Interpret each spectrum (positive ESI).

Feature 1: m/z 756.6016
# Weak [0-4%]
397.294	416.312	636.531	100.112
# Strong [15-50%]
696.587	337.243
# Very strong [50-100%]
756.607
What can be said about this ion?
Losses from the precursor: C2H4O2 to 696.587. Ranked ion formulas (unconfirmed): C43H82NO9+ (100% of fragment height). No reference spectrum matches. Retention 9.2 min.

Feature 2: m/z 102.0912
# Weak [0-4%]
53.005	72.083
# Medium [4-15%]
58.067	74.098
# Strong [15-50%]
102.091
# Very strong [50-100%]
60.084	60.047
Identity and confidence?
Best ion formula, uncertain: C5H12NO+. Retention 9.4 min.

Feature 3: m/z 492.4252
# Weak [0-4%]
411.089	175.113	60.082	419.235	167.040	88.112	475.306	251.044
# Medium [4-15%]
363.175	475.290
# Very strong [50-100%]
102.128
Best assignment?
Low-mass fragments fit 102.128 C6H16N+. Ranked ion formulas (unconfirmed): C27H58NO6+ (58% of fragment height). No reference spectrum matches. Retention 9.4 min.

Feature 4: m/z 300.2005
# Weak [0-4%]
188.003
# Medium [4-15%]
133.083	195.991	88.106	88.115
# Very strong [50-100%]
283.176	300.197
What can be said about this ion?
Losses from the precursor: NH3 to 283.176. No confident formula. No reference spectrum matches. Retention 9.5 min.

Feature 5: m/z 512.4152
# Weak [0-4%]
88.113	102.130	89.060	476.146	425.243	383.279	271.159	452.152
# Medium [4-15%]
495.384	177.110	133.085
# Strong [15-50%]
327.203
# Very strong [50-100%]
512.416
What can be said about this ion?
Best ion formula, uncertain: C26H58NO8+. The call may need more than this one scan. Retention 9.7 min.
Annotated peaks: 89.060 = C4H9O2+; 133.085 = C6H13O3+; 327.203 = C14H31O8+; 512.416 = C26H58NO8+ precursor
Chance of each structure for C26H54O8 [M+NH4]+: 33% Dodecylheptaglycol, CCCCCCCCCCCCOCCOCCOCCOCCOCCOCCOCCO; 67% something else

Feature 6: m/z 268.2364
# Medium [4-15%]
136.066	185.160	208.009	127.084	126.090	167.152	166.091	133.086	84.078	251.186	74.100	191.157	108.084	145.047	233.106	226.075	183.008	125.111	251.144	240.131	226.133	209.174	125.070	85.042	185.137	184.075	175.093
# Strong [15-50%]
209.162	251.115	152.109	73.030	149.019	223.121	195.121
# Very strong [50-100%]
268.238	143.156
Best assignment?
Losses from the precursor: C3H9N to 209.162. Low-mass fragments fit 143.156 C8H19N2+. No confident formula. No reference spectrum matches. Retention 9.8 min.

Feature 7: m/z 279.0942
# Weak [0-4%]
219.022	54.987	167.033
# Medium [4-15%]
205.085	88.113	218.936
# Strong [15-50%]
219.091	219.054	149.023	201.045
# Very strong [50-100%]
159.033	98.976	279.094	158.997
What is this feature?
Reads as metal adduct ion. Retention 10.7 min.

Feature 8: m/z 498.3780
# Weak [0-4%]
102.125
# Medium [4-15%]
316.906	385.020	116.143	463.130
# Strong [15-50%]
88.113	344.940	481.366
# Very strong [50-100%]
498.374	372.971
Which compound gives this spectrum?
Low-mass fragments fit 116.143 C7H18N+, 88.113 C5H14N+. No confident formula. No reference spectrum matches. Retention 10.9 min.

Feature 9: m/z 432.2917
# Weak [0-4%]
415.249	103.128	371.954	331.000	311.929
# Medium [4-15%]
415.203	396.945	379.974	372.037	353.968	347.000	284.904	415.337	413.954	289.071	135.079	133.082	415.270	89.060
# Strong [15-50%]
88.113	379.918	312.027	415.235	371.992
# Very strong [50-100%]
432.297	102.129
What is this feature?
Low-mass fragments fit 102.129 C6H16N+, 89.060 C4H9O2+, 88.113 C5H14N+. No confident formula. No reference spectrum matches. Retention 11.0 min.

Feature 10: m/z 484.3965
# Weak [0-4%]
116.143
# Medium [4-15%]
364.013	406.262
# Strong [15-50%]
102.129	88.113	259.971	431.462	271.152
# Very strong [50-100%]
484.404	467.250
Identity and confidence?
Low-mass fragments fit 116.143 C7H18N+, 102.129 C6H16N+, 88.113 C5H14N+. No confident formula. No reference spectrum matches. Retention 11.1 min.

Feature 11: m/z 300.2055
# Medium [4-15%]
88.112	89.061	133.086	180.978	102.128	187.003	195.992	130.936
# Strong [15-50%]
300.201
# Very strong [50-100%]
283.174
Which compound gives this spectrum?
Low-mass fragments fit 102.128 C6H16N+, 88.112 C5H14N+. No confident formula. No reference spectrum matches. Retention 12.3 min.

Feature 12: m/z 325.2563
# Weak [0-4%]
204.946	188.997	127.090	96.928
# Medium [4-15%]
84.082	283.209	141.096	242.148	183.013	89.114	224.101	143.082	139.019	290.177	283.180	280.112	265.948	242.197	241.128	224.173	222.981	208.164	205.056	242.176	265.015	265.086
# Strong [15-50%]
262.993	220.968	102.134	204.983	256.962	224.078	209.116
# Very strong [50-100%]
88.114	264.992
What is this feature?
Losses from the precursor: C3H6 to 283.209. Low-mass fragments fit 84.082 C5H10N+. No confident formula. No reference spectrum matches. Retention 12.4 min.

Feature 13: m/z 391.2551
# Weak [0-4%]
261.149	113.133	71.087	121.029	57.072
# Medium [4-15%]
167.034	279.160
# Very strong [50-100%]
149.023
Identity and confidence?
Ranked ion formulas (unconfirmed): C22H35N2O4+ (89% of fragment height). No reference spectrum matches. Retention 13.2 min.

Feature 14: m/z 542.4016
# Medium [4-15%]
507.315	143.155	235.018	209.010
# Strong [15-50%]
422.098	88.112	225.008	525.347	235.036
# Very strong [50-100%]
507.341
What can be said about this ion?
Low-mass fragments fit 143.155 C8H19N2+, 88.112 C5H14N+. No confident formula. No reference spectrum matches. Retention 13.7 min.

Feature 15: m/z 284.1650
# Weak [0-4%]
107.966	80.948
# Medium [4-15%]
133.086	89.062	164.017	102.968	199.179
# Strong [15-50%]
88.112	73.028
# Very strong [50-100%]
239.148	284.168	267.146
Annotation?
Low-mass fragments fit 88.112 C5H14N+, 73.028 C3H5O2+. No confident formula. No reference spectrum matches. Retention 14.6 min.

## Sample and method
Study design: Study of how chronic exercise training and an acute exercise session affect metabolic risk factors and adipose tissue in overweight adults. Adipose tissue was sampled before and one hour after a 1 h exercise session. Pooled plasma, lipid standards and experiment pools serve as controls.
Sample metadata: method: QTOF positive mode; run type: standard; material: lipid standards
Study: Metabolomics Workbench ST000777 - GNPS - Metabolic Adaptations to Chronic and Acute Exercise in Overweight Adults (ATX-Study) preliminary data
